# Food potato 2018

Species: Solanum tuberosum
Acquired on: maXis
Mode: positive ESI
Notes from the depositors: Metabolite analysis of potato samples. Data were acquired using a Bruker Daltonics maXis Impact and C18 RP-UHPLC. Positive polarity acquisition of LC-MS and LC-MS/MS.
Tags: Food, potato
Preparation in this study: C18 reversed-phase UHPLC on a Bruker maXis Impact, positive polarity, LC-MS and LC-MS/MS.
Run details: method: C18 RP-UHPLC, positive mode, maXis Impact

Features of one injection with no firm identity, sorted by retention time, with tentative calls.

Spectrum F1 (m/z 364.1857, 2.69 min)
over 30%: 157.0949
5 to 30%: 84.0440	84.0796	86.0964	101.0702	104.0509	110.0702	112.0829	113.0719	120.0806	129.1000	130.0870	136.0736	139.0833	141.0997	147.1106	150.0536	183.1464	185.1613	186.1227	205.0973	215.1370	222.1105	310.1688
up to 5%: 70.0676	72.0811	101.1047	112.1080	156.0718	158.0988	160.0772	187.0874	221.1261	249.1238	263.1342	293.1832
By mass alone: 130.0870 C6H12NO2+, 113.0719 C5H9N2O+, 101.0702 C4H9N2O+, 86.0964 C5H12N+, 84.0440 C4H6NO+. Possible markers: 86.0964 (leucine or isoleucine immonium).

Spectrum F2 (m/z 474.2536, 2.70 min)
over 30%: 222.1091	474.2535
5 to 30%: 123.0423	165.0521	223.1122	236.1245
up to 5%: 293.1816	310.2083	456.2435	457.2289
Tentative composition C25H34N3O6+. The selected precursor is its M+2 isotope peak. Estimated probability 0.62.

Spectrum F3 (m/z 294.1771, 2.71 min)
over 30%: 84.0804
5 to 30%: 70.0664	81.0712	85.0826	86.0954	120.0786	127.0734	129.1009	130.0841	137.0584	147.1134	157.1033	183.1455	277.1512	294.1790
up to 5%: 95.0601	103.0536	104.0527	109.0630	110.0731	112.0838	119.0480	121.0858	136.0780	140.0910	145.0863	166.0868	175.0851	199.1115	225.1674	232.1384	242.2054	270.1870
By mass alone: 86.0954 C5H12N+, 84.0804 C5H10N+. Possible markers: 84.0804 (lysine or pipecolate immonium).

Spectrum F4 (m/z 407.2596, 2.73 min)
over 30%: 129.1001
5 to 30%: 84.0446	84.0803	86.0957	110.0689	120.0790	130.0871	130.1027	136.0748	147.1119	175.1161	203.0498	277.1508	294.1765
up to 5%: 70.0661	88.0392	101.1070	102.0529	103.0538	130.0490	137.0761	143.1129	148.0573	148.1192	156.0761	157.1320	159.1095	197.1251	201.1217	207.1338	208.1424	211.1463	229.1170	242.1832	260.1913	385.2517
By mass alone: 147.1119 C6H15N2O2+, 130.0871 C6H12NO2+, 86.0957 C5H12N+, 84.0803 C5H10N+, 84.0446 C4H6NO+. Possible markers: 84.0803 (lysine or pipecolate immonium).

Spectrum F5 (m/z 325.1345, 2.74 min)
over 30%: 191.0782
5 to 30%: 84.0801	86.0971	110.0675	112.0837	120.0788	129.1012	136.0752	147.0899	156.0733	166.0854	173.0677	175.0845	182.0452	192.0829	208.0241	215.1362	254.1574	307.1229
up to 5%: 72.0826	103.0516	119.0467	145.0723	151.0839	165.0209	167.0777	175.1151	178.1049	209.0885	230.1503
By mass alone: 86.0971 C5H12N+, 84.0801 C5H10N+. Ranked ion formulas (unconfirmed): C10H21N4O8+ (69% of fragment height).

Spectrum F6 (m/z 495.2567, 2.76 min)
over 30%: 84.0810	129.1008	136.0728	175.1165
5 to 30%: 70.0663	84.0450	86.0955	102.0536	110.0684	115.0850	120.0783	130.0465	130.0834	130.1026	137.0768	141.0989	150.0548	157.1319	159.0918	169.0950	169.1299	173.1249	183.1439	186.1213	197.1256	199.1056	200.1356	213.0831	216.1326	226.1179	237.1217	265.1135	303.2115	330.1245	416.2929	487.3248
By mass alone: 86.0955 C5H12N+, 84.0810 C5H10N+, 84.0450 C4H6NO+. Possible markers: 86.0955 (leucine or isoleucine immonium), 84.0810 (lysine or pipecolate immonium).

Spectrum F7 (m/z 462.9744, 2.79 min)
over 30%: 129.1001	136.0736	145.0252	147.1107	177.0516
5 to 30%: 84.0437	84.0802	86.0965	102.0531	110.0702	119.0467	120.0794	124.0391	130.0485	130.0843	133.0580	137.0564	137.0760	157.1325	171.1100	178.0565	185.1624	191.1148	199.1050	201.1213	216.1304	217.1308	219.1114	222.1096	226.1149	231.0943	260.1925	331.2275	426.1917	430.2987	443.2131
By mass alone: 86.0965 C5H12N+, 84.0802 C5H10N+, 84.0437 C4H6NO+. Possible markers: 86.0965 (leucine or isoleucine immonium), 84.0802 (lysine or pipecolate immonium).

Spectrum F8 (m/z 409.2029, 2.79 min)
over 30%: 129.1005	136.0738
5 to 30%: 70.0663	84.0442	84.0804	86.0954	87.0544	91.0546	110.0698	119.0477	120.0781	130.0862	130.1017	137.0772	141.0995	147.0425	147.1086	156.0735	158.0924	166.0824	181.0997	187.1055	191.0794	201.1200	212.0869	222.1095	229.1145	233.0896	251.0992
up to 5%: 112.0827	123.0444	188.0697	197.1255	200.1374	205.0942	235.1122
By mass alone: 91.0546 C7H7+, 87.0544 C3H7N2O+, 86.0954 C5H12N+, 84.0804 C5H10N+, 84.0442 C4H6NO+. Possible markers: 84.0804 (lysine or pipecolate immonium).

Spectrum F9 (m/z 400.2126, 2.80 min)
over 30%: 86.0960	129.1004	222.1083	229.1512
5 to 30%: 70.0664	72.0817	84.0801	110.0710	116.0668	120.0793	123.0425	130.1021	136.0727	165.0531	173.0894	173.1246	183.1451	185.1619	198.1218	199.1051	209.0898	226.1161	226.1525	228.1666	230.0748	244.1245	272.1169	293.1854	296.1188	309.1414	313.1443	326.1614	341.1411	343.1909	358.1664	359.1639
Precursor loses C3H6 to 358.1664, C3H9N to 341.1411. By mass alone: 86.0960 C5H12N+, 84.0801 C5H10N+, 72.0817 C4H10N+. Possible markers: 86.0960 (leucine or isoleucine immonium), 84.0801 (lysine or pipecolate immonium).

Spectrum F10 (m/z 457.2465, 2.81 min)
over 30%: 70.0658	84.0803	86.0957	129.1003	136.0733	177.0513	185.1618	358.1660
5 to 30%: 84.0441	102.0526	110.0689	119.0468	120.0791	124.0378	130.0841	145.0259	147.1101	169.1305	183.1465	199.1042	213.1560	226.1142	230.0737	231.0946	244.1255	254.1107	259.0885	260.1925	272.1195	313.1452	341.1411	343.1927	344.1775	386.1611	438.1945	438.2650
By mass alone: 86.0957 C5H12N+, 84.0803 C5H10N+, 84.0441 C4H6NO+, 70.0658 C4H8N+. Possible markers: 86.0957 (leucine or isoleucine immonium), 84.0803 (lysine or pipecolate immonium), 70.0658 (proline immonium).

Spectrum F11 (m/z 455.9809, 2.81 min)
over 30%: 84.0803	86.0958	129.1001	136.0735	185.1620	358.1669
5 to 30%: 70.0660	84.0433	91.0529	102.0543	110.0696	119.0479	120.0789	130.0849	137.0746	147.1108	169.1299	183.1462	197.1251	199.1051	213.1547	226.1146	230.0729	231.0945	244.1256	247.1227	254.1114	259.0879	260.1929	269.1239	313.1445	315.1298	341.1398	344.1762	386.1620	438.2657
By mass alone: 102.0543 C4H8NO2+, 86.0958 C5H12N+, 84.0803 C5H10N+, 70.0660 C4H8N+. Possible markers: 86.0958 (leucine or isoleucine immonium), 84.0803 (lysine or pipecolate immonium), 70.0660 (proline immonium).

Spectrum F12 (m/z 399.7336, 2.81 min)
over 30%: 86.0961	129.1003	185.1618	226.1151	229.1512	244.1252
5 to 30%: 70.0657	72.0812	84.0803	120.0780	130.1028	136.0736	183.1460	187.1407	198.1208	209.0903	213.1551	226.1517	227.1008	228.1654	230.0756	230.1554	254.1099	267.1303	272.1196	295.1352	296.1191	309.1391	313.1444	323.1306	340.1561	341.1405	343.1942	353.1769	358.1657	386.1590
By mass alone: 86.0961 C5H12N+, 84.0803 C5H10N+, 72.0812 C4H10N+, 70.0657 C4H8N+. Possible markers: 86.0961 (leucine or isoleucine immonium), 84.0803 (lysine or pipecolate immonium), 70.0657 (proline immonium).

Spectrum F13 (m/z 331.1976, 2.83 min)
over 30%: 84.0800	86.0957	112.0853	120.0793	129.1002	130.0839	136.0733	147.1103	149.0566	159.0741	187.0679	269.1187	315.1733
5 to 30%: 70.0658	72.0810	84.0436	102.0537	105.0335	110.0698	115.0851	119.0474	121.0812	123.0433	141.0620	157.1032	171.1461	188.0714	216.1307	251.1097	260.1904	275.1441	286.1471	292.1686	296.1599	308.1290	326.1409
Tentative composition C14H27N4O5+. This spectrum alone may not be enough to confirm it.

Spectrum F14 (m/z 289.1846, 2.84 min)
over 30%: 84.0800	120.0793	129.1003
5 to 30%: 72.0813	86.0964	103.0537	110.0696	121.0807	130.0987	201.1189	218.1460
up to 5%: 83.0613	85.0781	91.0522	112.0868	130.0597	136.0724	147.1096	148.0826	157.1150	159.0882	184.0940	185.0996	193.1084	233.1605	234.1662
By mass alone: 86.0964 C5H12N+, 84.0800 C5H10N+, 72.0813 C4H10N+. Possible markers: 86.0964 (leucine or isoleucine immonium), 84.0800 (lysine or pipecolate immonium).

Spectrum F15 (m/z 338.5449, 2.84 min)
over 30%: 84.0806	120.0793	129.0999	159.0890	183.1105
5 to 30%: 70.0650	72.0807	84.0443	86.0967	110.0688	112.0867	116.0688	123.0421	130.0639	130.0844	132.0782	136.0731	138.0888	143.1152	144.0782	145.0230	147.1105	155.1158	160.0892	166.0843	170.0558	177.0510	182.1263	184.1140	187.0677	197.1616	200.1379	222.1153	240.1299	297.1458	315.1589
By mass alone: 86.0967 C5H12N+, 84.0806 C5H10N+, 84.0443 C4H6NO+, 72.0807 C4H10N+, 70.0650 C4H8N+. Possible markers: 86.0967 (leucine or isoleucine immonium), 84.0806 (lysine or pipecolate immonium), 84.0443 (glutamate or glutamine fragment).

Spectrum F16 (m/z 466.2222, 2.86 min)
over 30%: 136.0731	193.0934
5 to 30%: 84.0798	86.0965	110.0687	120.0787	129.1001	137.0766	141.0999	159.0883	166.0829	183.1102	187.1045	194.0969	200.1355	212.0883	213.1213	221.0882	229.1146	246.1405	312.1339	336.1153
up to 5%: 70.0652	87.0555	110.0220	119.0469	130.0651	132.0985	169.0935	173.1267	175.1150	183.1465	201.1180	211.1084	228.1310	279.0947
By mass alone: 86.0965 C5H12N+, 84.0798 C5H10N+.
